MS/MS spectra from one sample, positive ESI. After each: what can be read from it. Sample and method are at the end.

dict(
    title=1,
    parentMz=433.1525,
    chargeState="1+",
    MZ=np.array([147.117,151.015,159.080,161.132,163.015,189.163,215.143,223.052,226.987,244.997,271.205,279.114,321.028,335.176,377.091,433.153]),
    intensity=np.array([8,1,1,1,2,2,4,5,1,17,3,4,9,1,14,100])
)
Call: Neutral losses: C4H8 to 377.091. Fragments with one fitting formula: 161.132 C12H17+, 147.117 C11H15+. Tentative formulas, best first: C24H27NaO4P+ (100% of fragment height). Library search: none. Retention 458 s.

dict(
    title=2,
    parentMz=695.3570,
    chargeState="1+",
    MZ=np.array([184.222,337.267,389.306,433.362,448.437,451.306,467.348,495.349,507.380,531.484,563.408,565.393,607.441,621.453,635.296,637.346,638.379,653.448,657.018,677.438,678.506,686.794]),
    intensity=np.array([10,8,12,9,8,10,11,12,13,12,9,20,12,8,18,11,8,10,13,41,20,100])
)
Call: Ion formula probably C35H57N2O8P2+. This ion alone may not settle the call. Retention 477 s.

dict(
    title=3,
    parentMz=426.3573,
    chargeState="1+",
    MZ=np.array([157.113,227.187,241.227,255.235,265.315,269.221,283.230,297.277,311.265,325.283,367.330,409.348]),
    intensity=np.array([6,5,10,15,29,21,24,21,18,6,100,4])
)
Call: Ion formula probably C25H48NO4+. This scan alone may not settle the call. Retention 449 s.

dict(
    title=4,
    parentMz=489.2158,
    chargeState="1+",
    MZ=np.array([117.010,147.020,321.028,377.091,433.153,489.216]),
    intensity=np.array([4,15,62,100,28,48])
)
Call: Neutral losses: C4H8 to 433.153. Tentative formulas, best first: C23H39O7P2+ (97% of fragment height). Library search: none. Retention 451 s.

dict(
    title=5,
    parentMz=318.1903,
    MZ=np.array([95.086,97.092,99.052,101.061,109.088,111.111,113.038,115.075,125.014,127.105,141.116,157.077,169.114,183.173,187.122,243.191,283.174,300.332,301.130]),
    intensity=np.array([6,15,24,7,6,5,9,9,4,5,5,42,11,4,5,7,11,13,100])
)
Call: Ion formula C15H28NO6+; adduct and structure open. This scan alone may not settle the call. Some main peaks are unassigned, so the spectrum may be mixed. Retention 446 s.

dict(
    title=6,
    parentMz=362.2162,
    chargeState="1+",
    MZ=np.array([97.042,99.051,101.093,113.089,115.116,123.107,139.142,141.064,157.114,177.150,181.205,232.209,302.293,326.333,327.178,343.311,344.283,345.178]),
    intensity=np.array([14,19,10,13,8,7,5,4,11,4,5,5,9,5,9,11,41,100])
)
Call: Ion formula C17H32NO7+; adduct and structure open. This scan alone may not settle the call. Retention 442 s.

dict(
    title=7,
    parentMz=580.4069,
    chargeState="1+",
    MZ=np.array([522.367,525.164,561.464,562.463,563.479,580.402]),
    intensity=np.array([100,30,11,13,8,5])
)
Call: Ion formula probably C28H59N3O7P+. This scan alone may not settle the call. Estimated probability 0.72. Retention 471 s.

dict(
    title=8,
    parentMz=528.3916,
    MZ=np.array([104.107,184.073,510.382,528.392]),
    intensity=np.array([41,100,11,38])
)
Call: Neutral losses: H2O to 510.382. Fragments with one fitting formula: 104.107 C5H14NO+. Often a marker: 104.107 (choline); isomers are possible. Tentative formulas, best first: C28H55N3O4P+ (93% of fragment height). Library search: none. Retention 466 s.

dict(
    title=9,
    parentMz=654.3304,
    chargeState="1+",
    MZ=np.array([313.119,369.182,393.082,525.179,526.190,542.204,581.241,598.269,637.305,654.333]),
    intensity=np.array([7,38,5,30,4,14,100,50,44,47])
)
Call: Ion formula probably C33H54NO8P2+. This scan alone may not settle the call. Estimated probability 0.79. Retention 477 s.
Peak formulas, by exact mass: 654.333 C33H54NO8P2+ precursor | 637.305 C33H51O8P2+ (NH3 lost) | 598.269 C29H46NO8P2+ (C4H8 lost) | 581.241 C29H43O8P2+ (C4H11N lost) | 542.204 C25H38NO8P2+ | 525.179 C25H35O8P2+ | 369.182 C19H30O5P+ | 313.119 C15H22O5P+

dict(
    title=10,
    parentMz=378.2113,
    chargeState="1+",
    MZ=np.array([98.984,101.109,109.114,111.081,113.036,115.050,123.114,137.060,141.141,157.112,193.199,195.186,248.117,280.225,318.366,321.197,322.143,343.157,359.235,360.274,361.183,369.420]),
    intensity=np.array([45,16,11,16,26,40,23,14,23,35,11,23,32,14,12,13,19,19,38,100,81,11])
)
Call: Fragments with one fitting formula: 115.050 C4H7N2O2+, 111.081 C7H11O+. No confident formula. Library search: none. Retention 464 s.

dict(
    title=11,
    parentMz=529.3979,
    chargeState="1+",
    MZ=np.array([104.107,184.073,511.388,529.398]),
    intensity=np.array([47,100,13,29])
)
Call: Neutral losses: H2O to 511.388. Tentative formulas, best first: C32H53N2O4+ (89% of fragment height); C25H58N2O7P+ (100% of fragment height). The first would be C32H52N2O4 as [M+H]+. If C32H53N2O4+: fragments: 511.388 C32H51N2O3+, 104.107 C5H14NO+. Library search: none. Retention 465 s.

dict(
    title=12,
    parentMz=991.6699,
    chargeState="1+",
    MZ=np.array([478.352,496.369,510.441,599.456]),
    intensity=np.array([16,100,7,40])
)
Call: Ion formula C48H101N2O14P2+; adduct and structure open. This scan alone may not settle the call. Estimated probability 0.97. Retention 461 s.
Peak formulas, by exact mass: 599.456 C31H69O6P2+ | 478.352 C28H48NO5+

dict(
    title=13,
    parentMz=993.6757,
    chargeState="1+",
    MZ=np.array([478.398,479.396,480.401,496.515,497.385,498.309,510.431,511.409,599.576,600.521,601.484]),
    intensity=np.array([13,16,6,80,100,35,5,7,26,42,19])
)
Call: Ion formula probably C48H101N2O14P2+. What was isolated is the M+2 isotope of that ion. Estimated probability 0.74. Retention 454 s.

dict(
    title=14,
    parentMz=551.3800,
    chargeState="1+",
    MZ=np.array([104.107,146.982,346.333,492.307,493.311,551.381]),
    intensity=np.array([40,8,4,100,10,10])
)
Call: Neutral losses: C3H9N to 492.307. Fragments with one fitting formula: 104.107 C5H14NO+. Often a marker: 104.107 (choline); isomers are possible. No confident formula. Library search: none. Retention 464 s.

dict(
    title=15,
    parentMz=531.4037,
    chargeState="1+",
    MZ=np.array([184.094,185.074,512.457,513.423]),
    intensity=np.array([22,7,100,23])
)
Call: Ion formula probably C33H55O5+. This scan alone may not settle the call. Some main peaks are unassigned, so the spectrum may be mixed. Retention 466 s.

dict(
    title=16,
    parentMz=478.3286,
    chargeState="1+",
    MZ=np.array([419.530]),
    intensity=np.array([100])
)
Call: Ion formula C24H49NO6P+; adduct and structure open. This scan alone may not settle the call. Retention 452 s.

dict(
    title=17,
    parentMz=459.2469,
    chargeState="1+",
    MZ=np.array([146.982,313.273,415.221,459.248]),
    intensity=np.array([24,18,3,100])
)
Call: [M+Na]+ of C21H41O7P; a weak lead is C=COP(=O)(O)OCC(O)COC(=O)CCCCCCCCCCCCCCC or something close to it. Class: Glycerophospholipids. Estimated probability 0.51. Retention 457 s.
Structure candidates for C21H41O7P [M+Na]+, most likely first: C=COP(=O)(O)OCC(O)COC(=O)CCCCCCCCCCCCCCC: 25% | CCCCCCCCCCCCCCCC(=O)OCC(O)COP1(=O)OCCO1 (in silico): 10% | other: 65%
Peak formulas, by exact mass: 459.248 C21H41NaO7P+ precursor | 415.221 C19H37NaO6P+ (C2H4O lost) | 313.273 C19H37O3+ | 146.982 C2H5NaO4P+

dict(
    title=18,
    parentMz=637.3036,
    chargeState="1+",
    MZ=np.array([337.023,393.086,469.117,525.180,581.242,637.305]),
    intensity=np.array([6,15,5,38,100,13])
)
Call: Ion formula probably C33H51O8P2+. This ion alone may not settle the call. Estimated probability 0.70. Retention 483 s.
Peak formulas, by exact mass: 637.305 C33H51O8P2+ precursor | 581.242 C29H43O8P2+ (C4H8 lost) | 525.180 C25H35O8P2+ | 469.117 C21H27O8P2+ | 393.086 C15H23O8P2+ | 337.023 C11H15O8P2+

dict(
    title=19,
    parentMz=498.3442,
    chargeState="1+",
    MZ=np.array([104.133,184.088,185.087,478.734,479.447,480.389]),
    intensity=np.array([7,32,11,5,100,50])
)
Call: Ion formula probably C24H51NO7P+. What was isolated is the M+2 isotope of that ion. Retention 461 s.

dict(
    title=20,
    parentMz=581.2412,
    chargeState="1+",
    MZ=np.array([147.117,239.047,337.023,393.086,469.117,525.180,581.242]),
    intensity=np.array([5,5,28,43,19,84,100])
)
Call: Neutral losses: C4H8 to 525.180. Fragments with one fitting formula: 147.117 C11H15+. Tentative formulas, best first: C29H43O8P2+ (97% of fragment height). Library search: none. Retention 478 s.

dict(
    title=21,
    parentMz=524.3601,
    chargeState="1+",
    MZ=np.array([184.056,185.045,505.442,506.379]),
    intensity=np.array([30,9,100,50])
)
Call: Ion formula probably C26H53NO7P+. What was isolated is the M+2 isotope of that ion. Retention 468 s.

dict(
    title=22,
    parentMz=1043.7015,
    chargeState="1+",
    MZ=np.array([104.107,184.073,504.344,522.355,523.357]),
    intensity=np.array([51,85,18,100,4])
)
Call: Ion formula C52H105N2O14P2+; adduct and structure open. Class: Glycerophospholipids. Estimated probability 0.99. Retention 470 s.
Peak formulas, by exact mass: 184.073 C5H15NO4P+ | 104.107 C5H14NO+

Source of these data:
Acquired on: LTQ Velos ETD
Run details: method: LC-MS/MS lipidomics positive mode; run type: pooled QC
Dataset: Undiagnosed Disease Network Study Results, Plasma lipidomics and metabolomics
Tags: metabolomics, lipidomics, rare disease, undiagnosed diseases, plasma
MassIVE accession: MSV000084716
